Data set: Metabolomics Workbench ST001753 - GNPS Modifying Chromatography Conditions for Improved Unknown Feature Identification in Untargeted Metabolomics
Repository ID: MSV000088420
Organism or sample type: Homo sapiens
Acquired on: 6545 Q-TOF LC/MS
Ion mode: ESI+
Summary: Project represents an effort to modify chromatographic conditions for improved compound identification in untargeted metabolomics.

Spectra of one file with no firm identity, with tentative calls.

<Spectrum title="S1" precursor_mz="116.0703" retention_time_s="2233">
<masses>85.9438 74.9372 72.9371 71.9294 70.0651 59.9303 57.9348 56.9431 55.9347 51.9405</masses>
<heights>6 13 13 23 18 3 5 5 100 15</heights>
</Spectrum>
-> The ion is C5H10NO2+. Much of the strong signal is not assigned to this ion.

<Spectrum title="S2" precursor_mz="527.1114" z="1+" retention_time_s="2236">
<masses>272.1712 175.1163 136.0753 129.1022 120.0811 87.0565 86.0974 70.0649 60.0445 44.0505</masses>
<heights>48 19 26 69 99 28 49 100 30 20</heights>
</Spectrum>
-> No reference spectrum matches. Formula: undetermined. By mass alone: 120.0811 C8H10N+, 86.0974 C5H12N+, 70.0649 C4H8N+, 60.0445 C2H6NO+, 44.0505 C2H6N+. Possible markers: 120.0811 (phenylalanine immonium), 86.0974 (leucine or isoleucine immonium), 70.0649 (proline immonium).

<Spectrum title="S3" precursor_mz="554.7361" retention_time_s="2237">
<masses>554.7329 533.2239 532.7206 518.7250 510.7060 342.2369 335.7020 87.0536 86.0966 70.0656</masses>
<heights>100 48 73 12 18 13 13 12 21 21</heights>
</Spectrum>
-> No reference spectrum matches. Formula: undetermined. By mass alone: 86.0966 C5H12N+, 70.0656 C4H8N+. Possible markers: 86.0966 (leucine or isoleucine immonium), 70.0656 (proline immonium).

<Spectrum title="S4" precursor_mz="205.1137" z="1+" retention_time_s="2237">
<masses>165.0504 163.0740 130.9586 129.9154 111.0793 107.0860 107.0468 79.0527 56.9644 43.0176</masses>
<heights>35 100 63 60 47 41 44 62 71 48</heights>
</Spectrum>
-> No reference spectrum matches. Formula: undetermined.

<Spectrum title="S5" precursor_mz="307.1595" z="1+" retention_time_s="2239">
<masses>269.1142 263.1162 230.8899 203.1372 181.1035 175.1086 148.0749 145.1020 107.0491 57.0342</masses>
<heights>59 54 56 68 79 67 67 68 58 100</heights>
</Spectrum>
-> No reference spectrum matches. Formula: undetermined. By mass alone: 145.1020 C11H13+, 57.0342 C3H5O+.

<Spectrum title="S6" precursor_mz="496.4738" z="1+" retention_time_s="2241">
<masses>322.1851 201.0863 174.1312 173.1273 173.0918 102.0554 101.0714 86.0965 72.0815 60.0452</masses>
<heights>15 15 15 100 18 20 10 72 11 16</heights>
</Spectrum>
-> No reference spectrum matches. Formula: undetermined. By mass alone: 102.0554 C4H8NO2+, 101.0714 C4H9N2O+, 86.0965 C5H12N+, 72.0815 C4H10N+, 60.0452 C2H6NO+. Possible markers: 86.0965 (leucine or isoleucine immonium).

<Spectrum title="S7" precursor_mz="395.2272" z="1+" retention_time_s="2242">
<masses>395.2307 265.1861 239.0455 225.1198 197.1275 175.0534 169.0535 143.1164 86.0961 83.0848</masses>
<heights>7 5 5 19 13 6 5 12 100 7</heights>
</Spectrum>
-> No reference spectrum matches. Formula: undetermined. By mass alone: 86.0961 C5H12N+, 83.0848 C6H11+. Possible markers: 86.0961 (leucine or isoleucine immonium).

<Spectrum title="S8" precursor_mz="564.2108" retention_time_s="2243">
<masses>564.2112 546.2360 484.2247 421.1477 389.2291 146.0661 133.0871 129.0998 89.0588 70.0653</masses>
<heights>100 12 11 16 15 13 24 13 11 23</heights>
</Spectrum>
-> Tentative composition C25H34N5O8S+. This spectrum alone may not be enough to confirm it.
Assigned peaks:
  m/z 564.2112 C25H34N5O8S+ (precursor)
  m/z 89.0588 C4H9O2+
  m/z 70.0653 C4H8N+
Structure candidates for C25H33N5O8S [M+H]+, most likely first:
  CCOC(=O)C(NC(=O)C(NC(=O)N1CCN(CC)C(=O)C1=O)c1ccccc1)C1NC(C(=O)O)C(C)(C)S1 (in silico) 12%
  other 88%

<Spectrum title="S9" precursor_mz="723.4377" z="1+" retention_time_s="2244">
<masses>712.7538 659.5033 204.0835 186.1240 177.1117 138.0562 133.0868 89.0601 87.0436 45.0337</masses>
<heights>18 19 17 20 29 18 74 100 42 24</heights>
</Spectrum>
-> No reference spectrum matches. Formula: undetermined. By mass alone: 89.0601 C4H9O2+, 87.0436 C4H7O2+, 45.0337 C2H5O+. Possible markers: 89.0601 (polyethylene glycol unit).

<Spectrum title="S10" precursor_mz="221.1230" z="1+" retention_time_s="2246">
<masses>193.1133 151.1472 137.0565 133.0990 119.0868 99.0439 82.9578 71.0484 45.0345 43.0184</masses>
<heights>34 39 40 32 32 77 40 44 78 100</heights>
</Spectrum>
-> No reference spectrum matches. Formula: undetermined. By mass alone: 45.0345 C2H5O+, 43.0184 C2H3O+.

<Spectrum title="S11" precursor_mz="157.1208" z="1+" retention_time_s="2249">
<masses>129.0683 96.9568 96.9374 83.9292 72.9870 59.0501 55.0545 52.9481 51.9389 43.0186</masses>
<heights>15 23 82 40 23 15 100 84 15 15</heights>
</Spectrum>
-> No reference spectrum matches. Formula: undetermined. By mass alone: 55.0545 C4H7+.

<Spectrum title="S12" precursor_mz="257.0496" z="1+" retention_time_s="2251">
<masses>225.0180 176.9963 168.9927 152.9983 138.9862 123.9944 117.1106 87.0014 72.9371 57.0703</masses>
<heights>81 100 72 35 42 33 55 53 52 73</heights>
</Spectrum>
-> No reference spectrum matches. Formula: undetermined. By mass alone: 57.0703 C4H9+.

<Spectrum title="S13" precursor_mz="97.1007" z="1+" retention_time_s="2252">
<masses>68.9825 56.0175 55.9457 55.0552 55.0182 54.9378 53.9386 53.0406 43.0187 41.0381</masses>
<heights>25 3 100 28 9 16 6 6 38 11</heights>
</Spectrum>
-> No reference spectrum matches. Formula: undetermined. Precursor loses C4H8 to 41.0381. By mass alone: 55.0552 C4H7+, 41.0381 C3H5+.

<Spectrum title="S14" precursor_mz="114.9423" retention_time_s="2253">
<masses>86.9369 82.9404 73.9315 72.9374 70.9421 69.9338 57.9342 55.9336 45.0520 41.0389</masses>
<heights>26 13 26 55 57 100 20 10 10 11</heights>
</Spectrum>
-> Likely inorganic or metal-containing ion.

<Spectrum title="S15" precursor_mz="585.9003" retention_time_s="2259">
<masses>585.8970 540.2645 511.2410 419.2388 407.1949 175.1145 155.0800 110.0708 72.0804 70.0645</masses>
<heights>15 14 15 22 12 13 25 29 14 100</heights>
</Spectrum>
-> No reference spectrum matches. Formula: undetermined. By mass alone: 72.0804 C4H10N+, 70.0645 C4H8N+. Possible markers: 70.0645 (proline immonium).

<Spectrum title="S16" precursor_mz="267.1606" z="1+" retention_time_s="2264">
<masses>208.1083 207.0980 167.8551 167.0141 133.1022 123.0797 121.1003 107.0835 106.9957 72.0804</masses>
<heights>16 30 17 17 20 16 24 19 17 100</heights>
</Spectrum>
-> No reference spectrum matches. Candidate ion formulas, none certain: C16H19N4+, score 0.18. By mass alone: 133.1022 C10H13+, 72.0804 C4H10N+.

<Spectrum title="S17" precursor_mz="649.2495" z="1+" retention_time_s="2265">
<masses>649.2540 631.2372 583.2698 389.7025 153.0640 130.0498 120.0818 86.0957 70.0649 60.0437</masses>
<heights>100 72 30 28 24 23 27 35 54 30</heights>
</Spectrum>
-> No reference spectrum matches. Formula: undetermined. Precursor loses H2O to 631.2372. By mass alone: 130.0498 C5H8NO3+, 120.0818 C8H10N+, 86.0957 C5H12N+, 70.0649 C4H8N+, 60.0437 C2H6NO+. Possible markers: 120.0818 (phenylalanine immonium), 86.0957 (leucine or isoleucine immonium), 70.0649 (proline immonium).

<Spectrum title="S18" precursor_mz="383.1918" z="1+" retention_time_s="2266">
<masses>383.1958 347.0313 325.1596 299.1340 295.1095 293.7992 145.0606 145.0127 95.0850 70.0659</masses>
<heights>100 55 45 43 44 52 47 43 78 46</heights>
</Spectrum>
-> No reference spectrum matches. Formula: undetermined. By mass alone: 95.0850 C7H11+, 70.0659 C4H8N+. Possible markers: 70.0659 (proline immonium).

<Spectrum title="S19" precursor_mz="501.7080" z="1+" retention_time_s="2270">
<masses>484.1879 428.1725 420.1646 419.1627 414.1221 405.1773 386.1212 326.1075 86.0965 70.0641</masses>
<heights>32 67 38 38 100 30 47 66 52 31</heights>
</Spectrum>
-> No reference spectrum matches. Formula: undetermined. By mass alone: 86.0965 C5H12N+, 70.0641 C4H8N+. Possible markers: 86.0965 (leucine or isoleucine immonium), 70.0641 (proline immonium).

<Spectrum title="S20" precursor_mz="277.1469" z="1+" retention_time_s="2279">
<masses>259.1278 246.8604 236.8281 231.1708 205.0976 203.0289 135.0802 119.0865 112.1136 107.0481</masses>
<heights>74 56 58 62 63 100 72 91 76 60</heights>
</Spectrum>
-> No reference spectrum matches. Formula: undetermined. By mass alone: 119.0865 C9H11+.

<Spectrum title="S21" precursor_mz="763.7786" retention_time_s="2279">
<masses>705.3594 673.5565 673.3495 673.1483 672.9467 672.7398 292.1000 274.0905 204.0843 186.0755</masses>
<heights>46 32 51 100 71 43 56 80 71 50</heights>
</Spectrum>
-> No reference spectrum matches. Formula: undetermined.

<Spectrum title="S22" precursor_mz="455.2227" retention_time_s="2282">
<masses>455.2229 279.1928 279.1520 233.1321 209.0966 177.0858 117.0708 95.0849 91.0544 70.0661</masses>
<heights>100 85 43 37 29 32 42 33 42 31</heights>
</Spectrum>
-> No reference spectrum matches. Formula: undetermined. By mass alone: 117.0708 C9H9+, 95.0849 C7H11+, 91.0544 C7H7+, 70.0661 C4H8N+. Possible markers: 91.0544 (benzyl or tropylium), 70.0661 (proline immonium).

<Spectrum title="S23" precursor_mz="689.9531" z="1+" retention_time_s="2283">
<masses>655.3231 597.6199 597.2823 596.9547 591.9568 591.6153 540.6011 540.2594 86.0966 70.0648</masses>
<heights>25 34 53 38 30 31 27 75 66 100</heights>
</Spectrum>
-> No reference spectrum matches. Formula: undetermined. By mass alone: 86.0966 C5H12N+, 70.0648 C4H8N+. Possible markers: 86.0966 (leucine or isoleucine immonium), 70.0648 (proline immonium).

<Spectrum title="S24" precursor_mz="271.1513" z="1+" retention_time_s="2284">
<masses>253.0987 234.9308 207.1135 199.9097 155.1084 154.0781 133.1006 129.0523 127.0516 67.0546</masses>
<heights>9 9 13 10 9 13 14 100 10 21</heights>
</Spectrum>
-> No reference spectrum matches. Formula: undetermined. By mass alone: 133.1006 C10H13+, 67.0546 C5H7+.

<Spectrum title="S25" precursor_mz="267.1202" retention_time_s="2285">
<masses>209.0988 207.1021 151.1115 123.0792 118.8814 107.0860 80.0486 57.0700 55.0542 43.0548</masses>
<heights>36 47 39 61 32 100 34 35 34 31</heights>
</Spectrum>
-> Tentative composition C12H20NaO5+. This spectrum alone may not be enough to confirm it.
Assigned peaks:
  m/z 207.1021 C12H15O3+ loss of H5NaO2
  m/z 151.1115 C10H15O+
  m/z 123.0792 C8H11O+
  m/z 107.0860 C8H11+
  m/z 57.0700 C4H9+
  m/z 55.0542 C4H7+
  m/z 43.0548 C3H7+

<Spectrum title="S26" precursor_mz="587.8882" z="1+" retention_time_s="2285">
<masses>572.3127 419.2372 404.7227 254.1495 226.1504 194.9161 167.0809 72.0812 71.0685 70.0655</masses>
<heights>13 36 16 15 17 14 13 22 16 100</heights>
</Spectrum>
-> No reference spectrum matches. Formula: undetermined. By mass alone: 72.0812 C4H10N+, 70.0655 C4H8N+. Possible markers: 70.0655 (proline immonium).

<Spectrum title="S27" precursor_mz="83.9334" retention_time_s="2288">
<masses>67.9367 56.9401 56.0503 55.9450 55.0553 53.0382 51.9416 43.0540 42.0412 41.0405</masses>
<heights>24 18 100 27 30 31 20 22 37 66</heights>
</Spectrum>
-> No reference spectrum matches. Formula: undetermined.

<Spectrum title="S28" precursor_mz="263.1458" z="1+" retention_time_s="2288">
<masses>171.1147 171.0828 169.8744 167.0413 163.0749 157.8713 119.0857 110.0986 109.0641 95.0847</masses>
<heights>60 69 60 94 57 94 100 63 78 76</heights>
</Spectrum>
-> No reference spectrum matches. Formula: undetermined. By mass alone: 119.0857 C9H11+.

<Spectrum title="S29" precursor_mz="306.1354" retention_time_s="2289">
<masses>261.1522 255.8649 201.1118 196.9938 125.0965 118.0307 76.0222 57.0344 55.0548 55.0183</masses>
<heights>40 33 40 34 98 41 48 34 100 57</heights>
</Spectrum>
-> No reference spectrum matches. Formula: undetermined. By mass alone: 125.0965 C8H13O+, 57.0344 C3H5O+, 55.0548 C4H7+, 55.0183 C3H3O+.

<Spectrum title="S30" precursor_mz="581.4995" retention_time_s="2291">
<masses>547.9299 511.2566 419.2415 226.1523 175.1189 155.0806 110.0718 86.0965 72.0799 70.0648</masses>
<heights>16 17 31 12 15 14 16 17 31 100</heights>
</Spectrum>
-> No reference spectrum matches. Formula: undetermined. By mass alone: 86.0965 C5H12N+, 72.0799 C4H10N+, 70.0648 C4H8N+. Possible markers: 86.0965 (leucine or isoleucine immonium), 70.0648 (proline immonium).

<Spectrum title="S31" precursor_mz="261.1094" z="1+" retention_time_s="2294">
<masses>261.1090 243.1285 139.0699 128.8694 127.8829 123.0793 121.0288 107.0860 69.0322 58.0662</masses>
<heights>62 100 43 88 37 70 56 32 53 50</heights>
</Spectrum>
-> Tentative composition C13H18NaO4+. Much of the strong signal is not assigned to this ion.

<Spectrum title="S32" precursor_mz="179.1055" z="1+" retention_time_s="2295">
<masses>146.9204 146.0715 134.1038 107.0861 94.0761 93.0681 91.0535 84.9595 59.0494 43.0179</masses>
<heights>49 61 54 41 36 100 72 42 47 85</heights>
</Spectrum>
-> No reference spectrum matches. Formula: undetermined. By mass alone: 107.0861 C8H11+, 59.0494 C3H7O+, 43.0179 C2H3O+.

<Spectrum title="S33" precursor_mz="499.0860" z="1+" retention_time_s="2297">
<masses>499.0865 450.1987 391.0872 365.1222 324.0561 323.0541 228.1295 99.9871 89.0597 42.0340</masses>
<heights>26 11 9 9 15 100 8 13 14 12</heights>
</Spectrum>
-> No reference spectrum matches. Formula: undetermined. Precursor loses C6H8O6 to 323.0541. By mass alone: 89.0597 C4H9O2+, 42.0340 C2H4N+.

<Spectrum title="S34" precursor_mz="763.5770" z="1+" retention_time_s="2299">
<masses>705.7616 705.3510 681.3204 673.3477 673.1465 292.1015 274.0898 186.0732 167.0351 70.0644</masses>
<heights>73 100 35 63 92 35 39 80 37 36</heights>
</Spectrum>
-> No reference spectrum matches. Formula: undetermined. By mass alone: 70.0644 C4H8N+. Possible markers: 70.0644 (proline immonium).
